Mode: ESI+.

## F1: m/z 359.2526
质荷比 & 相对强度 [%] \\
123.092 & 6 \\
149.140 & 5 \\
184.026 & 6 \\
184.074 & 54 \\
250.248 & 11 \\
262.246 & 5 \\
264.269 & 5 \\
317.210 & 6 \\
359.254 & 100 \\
Mass differences fit C3H6 to 317.210. Small ions: 149.140 C5H17N4O+. Formula: undetermined. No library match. It comes off at 7.5 min.

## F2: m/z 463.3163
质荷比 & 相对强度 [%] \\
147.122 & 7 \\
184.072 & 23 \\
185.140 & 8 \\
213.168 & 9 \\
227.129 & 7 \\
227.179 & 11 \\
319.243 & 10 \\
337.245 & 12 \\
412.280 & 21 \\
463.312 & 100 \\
Formula: undetermined. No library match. It comes off at 7.5 min.

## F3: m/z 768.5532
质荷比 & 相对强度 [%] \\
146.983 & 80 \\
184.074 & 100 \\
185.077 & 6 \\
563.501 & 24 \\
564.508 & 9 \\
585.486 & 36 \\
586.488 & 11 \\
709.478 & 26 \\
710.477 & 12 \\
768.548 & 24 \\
Tentative composition C43H79NO8P+. It comes off at 8.0 min.
Peaks:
  146.983 C4H4O4P+
  184.074 C5H15NO4P+
  709.478 C40H70O8P+ (C3H9N lost)
  710.477 C39H69NO8P+ (C4H10 lost)

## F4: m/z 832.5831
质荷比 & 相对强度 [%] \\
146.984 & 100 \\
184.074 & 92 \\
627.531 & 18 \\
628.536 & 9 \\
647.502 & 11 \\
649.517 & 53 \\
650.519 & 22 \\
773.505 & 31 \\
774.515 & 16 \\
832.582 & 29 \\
Tentative composition C46H84NNaO8P+. It comes off at 8.2 min.
Peaks:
  773.505 C43H75NaO8P+ (C3H9N lost)
  774.515 C42H74NNaO8P+ (C4H10 lost)
  832.582 C46H84NNaO8P+ precursor

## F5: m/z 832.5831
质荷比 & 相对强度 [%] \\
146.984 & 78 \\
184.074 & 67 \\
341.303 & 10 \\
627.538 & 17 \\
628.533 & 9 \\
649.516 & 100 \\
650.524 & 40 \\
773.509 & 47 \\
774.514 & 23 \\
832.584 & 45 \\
Tentative composition C46H84NNaO8P+. It comes off at 8.5 min.
Peaks:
  341.303 C21H41O3+
  773.509 C43H75NaO8P+ (C3H9N lost)
  832.584 C46H84NNaO8P+ precursor

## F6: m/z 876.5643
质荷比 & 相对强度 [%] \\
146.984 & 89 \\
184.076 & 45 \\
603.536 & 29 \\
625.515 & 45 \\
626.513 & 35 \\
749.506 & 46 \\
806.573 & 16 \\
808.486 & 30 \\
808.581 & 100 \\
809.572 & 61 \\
Tentative composition C47H84NNaO10P+. This ion alone may not settle the call. It comes off at 8.9 min.
Peaks:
  184.076 C12H10NO+

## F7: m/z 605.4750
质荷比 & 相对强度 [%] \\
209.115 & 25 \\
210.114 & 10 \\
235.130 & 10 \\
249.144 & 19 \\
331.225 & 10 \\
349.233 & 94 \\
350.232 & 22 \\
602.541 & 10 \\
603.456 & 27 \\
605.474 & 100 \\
Tentative composition C35H66NaO6+. A better scan would help confirm this. It comes off at 8.9 min.

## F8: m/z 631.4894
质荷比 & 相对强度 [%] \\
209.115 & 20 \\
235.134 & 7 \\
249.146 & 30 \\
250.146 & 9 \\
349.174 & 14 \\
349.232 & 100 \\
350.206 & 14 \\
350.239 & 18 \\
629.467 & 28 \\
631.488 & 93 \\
Ranked ion formulas (unconfirmed): C34H67N2O8+ (85% of fragment height). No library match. It comes off at 8.9 min.

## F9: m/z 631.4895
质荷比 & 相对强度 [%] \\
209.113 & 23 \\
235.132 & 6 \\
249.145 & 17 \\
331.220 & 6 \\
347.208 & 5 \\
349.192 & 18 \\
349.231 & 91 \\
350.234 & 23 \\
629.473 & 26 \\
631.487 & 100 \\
Ion formula C37H68NaO6+; adduct and structure open. A better scan would help confirm this. It comes off at 9.0 min.

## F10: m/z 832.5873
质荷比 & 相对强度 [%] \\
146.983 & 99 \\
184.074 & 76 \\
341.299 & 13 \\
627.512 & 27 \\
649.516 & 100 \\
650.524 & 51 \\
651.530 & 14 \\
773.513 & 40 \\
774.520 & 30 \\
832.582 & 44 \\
Tentative composition C46H84NNaO8P+. Class: Glycerophospholipids. It comes off at 9.0 min.
Peaks:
  773.513 C43H75NaO8P+ (C3H9N lost)
  832.582 C46H84NNaO8P+ precursor

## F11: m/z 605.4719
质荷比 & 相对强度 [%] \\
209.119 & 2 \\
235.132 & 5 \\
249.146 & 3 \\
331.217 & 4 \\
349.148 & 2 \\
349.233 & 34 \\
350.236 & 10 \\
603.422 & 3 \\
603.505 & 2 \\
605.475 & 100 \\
Tentative composition C37H65O6+. A better scan would help confirm this. It comes off at 9.1 min.

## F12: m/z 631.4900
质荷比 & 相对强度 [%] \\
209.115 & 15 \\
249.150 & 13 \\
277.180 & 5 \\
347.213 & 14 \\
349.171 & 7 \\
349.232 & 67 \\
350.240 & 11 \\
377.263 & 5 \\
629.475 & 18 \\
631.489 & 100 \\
Ion formula C37H68NaO6+; adduct and structure open. A better scan would help confirm this. It comes off at 9.2 min.

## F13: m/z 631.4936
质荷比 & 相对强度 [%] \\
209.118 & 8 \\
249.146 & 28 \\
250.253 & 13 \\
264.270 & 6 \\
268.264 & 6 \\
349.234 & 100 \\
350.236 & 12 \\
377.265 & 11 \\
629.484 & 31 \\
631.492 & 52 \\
Ion C37H68NaO6+, likely [M+Na]+ of C37H68O6; structure open. Class: Glycerolipids. A better scan would help confirm this. It comes off at 9.2 min.
Peaks:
  249.146 C13H22NaO3+
  349.234 C19H34NaO4+
  377.265 C21H38NaO4+
  631.492 C37H68NaO6+ precursor

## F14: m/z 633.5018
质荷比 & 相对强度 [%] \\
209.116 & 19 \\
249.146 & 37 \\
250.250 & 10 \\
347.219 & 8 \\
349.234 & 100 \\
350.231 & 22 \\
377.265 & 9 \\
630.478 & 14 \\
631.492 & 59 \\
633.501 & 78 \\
Tentative composition C37H68NaO6+. The selected precursor is its M+2 isotope peak. It comes off at 9.3 min.

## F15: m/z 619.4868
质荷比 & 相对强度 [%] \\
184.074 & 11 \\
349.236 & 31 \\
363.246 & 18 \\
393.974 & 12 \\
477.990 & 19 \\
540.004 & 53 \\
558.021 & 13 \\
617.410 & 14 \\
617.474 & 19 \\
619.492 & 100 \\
Tentative composition C38H67O6+. A better scan would help confirm this. It comes off at 9.3 min.

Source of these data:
Source given for the study: animalia
MS platform: maXis
Preparation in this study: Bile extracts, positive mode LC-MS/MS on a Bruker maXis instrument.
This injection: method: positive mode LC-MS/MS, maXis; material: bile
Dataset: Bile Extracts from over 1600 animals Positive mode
